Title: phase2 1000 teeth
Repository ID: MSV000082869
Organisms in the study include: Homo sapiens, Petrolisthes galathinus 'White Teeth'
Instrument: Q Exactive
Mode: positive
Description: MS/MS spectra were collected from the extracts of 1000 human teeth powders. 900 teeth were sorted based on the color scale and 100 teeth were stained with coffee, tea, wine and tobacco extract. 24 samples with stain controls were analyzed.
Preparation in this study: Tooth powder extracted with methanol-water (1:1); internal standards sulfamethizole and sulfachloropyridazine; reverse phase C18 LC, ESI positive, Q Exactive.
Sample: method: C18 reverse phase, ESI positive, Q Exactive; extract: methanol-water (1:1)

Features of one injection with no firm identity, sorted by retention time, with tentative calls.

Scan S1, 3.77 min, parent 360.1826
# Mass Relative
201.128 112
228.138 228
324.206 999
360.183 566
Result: Neutral losses: HCl to 324.206. Tentative formulas, best first: C20H27ClN3O+ (score 0.62, explains 96%). The first would be C20H26ClN3O as [M+H]+. Assuming C20H27ClN3O+: fragments: 324.206 C20H26N3O+, 228.138 C15H18NO+, 201.128 C14H17O+. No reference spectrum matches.

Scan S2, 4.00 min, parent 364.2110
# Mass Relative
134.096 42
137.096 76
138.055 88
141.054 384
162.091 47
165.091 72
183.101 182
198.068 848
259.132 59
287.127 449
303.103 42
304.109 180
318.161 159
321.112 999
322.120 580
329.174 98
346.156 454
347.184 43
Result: Tentative composition C20H30NO5+. Some main peaks are unassigned, so the spectrum may be mixed.

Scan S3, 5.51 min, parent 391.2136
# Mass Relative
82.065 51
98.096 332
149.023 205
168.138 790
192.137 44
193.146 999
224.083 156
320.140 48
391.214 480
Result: Fragments with one fitting formula: 168.138 C10H18NO+, 98.096 C6H12N+, 82.065 C5H8N+. Tentative formulas, best first: C21H32N2O3P+ (score 0.31, explains 88%). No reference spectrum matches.

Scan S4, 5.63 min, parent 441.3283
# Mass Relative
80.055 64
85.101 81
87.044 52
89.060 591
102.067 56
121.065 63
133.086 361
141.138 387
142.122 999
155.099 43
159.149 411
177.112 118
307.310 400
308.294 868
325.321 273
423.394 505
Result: Fragments with one fitting formula: 159.149 C8H19N2O+, 142.122 C8H16NO+, 141.138 C8H17N2+, 133.086 C6H13O3+, 121.065 C8H9O+, 89.060 C4H9O2+, 87.044 C4H7O2+, 85.101 C6H13+. Possible markers: 133.086 (polyethylene glycol unit), 89.060 (polyethylene glycol unit). No formula scored well. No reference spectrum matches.

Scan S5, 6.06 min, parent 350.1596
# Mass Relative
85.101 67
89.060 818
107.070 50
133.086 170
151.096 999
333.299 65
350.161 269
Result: Tentative formulas, best first: C18H24NO6+ (score 0.76, explains 75%). Assuming C18H24NO6+: fragments: 151.096 C6H15O4+, 133.086 C6H13O3+, 107.070 C4H11O3+, 89.060 C4H9O2+, 85.101 C6H13+. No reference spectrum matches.

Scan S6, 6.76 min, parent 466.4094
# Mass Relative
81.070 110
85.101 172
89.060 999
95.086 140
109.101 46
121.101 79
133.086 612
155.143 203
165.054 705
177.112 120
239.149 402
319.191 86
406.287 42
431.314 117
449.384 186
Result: Tentatively CCCCCCCCCCCCCCCOCCOCCOCCOCCOCCO or a related isomer (C25H52O6, [M+NH4]+). Class: Organooxygen compounds.
Candidates for C25H52O6 [M+NH4]+, with the chance of each: 34% CCCCCCCCCCCCCCCOCCOCCOCCOCCOCCO | 66% not listed
Annotated peaks: 81.070 C6H9+ | 85.101 C6H13+ | 95.086 C7H11+ | 109.101 C8H13+ | 121.101 C9H13+ | 155.143 C10H19O+ | 239.149 C10H23O6+ | 449.384 C25H53O6+

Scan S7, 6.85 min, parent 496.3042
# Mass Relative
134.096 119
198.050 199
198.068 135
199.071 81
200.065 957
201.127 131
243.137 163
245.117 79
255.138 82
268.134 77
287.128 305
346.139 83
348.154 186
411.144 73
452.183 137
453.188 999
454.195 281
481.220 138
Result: Tentative composition C30H42NO5+. Another ion of the same compound would help confirm this.

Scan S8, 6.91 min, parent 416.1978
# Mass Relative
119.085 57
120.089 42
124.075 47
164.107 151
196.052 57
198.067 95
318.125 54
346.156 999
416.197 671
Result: Fragments with one fitting formula: 164.107 C10H14NO+, 119.085 C9H11+. Tentative formulas, best first: C23H31NO4P+ (score 0.18, explains 88%). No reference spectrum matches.

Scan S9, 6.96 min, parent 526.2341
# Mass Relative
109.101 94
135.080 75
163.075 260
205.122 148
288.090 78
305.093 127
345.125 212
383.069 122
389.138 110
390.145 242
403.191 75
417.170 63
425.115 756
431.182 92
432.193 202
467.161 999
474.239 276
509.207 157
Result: Neutral losses: NH3 to 509.207, C3H9N to 467.161. Fragments with one fitting formula: 135.080 C9H11O+, 109.101 C8H13+. Tentative formulas, best first: C29H37NO6P+ (score 0.10, explains 93%). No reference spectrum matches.

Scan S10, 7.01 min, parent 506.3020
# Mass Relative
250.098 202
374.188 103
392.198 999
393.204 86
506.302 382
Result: Tentative formulas, best first: C28H45NO5P+ (score 0.24, explains 88%). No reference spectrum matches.
